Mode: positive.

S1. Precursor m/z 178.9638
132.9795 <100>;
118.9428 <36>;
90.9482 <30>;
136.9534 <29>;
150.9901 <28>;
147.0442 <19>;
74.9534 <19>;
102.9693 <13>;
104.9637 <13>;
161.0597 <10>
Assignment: Likely inorganic or metal-containing ion. (p = 0.80) The spectrum may be mixed. tR 3.6 min. Energy setting: 40.

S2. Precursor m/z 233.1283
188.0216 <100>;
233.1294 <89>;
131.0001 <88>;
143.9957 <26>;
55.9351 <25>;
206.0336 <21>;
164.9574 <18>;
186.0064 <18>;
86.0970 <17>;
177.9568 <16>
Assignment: Fragments with one fitting formula: 86.0970 C5H12N+. Often a marker: 86.0970 (leucine or isoleucine immonium); isomers are possible. The spectrum may be mixed. tR 3.6 min. Energy setting: 40.

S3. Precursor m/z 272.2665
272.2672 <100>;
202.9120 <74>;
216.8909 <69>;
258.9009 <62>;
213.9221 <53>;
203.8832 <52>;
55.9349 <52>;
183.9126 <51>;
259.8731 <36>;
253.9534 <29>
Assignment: Ion formula probably C17H35O2+. The selected precursor is its M+1 isotope peak. The spectrum may be mixed. tR 3.6 min. Energy setting: 40.

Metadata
Organism: Triticum aestivum
Acquired on: Thermo Q Exactive HF-X Orbitrap
Strain: Zhengmai 7698
Material: grain
Extract: 80% methanol
Method: positive polarity, C18
Sample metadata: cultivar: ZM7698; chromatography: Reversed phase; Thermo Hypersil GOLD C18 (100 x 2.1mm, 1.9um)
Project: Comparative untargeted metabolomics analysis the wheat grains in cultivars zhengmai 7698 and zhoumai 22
